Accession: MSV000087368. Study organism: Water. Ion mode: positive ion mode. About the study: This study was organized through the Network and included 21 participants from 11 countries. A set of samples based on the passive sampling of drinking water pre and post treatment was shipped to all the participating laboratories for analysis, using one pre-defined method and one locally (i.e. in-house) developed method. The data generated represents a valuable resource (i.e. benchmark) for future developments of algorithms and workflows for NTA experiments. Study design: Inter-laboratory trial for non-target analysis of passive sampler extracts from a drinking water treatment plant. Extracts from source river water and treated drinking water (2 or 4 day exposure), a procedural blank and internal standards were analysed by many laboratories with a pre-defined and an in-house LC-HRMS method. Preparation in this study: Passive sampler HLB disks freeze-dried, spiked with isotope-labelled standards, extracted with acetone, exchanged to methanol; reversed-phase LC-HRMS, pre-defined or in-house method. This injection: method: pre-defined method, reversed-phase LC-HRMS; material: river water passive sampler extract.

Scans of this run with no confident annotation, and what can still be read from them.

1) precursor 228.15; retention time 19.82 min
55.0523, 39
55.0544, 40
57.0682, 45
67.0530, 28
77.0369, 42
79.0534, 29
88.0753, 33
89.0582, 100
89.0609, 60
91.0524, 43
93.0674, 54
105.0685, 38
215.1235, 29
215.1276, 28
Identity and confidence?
Fragments with one fitting formula: 55.0544 C4H7+.

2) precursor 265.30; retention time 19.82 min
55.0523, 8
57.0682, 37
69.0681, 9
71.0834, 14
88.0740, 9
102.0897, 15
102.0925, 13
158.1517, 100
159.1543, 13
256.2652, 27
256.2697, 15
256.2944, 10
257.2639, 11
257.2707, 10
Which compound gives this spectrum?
Unassigned.

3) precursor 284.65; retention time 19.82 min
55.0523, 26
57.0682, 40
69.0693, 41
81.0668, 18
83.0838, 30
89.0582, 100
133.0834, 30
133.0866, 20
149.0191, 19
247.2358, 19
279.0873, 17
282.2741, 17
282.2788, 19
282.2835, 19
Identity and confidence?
Unknown.

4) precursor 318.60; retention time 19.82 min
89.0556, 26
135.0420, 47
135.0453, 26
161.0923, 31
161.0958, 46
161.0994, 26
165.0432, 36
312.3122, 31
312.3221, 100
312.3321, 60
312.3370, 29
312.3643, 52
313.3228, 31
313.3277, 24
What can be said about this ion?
No annotation.

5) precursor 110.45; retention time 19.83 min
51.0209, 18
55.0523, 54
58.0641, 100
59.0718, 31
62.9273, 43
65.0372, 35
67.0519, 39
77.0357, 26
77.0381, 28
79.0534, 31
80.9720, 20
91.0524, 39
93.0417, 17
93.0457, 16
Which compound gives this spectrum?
No confident match or formula.

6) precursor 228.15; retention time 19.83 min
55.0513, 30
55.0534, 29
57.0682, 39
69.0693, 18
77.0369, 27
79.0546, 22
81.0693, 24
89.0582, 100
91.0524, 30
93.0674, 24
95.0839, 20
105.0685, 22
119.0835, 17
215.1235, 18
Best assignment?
Fragments with one fitting formula: 79.0546 C6H7+.

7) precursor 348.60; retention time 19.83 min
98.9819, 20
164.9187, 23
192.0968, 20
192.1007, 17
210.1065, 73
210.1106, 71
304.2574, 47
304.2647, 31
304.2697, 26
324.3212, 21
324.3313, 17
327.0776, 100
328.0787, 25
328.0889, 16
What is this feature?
Unknown.

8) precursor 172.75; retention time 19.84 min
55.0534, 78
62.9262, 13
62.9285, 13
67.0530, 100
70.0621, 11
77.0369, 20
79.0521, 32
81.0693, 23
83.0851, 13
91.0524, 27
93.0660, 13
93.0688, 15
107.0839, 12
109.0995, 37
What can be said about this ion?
No confident match or formula.

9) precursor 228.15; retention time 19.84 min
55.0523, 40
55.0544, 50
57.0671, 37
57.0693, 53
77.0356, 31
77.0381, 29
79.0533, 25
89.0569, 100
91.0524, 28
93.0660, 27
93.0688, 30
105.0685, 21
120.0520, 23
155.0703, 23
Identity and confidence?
Fragments with one fitting formula: 55.0544 C4H7+.

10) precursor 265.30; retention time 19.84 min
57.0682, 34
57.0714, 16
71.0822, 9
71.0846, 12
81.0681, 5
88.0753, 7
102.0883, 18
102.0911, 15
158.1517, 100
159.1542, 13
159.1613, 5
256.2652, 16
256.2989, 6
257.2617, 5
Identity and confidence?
Unknown.

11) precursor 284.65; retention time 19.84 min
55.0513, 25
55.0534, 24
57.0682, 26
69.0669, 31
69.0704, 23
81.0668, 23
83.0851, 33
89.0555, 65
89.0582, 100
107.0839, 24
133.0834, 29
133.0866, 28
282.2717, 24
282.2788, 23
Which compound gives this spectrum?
No annotation.

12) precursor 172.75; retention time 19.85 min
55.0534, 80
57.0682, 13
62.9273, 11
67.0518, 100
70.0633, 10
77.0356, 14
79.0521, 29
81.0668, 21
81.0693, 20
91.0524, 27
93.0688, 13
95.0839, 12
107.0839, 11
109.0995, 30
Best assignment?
Unassigned.

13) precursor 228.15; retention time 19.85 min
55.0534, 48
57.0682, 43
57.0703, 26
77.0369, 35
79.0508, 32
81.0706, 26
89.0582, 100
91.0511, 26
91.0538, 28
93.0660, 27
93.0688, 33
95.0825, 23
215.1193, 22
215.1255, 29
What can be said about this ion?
Fragments with one fitting formula: 57.0703 C4H9+.

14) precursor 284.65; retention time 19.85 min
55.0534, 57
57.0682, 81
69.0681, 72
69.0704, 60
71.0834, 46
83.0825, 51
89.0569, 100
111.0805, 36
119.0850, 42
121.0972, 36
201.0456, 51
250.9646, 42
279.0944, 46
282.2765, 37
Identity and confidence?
No annotation.

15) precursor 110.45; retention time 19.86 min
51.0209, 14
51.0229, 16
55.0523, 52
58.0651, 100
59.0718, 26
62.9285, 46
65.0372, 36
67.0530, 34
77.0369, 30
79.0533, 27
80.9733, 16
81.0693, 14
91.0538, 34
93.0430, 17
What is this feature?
No annotation.
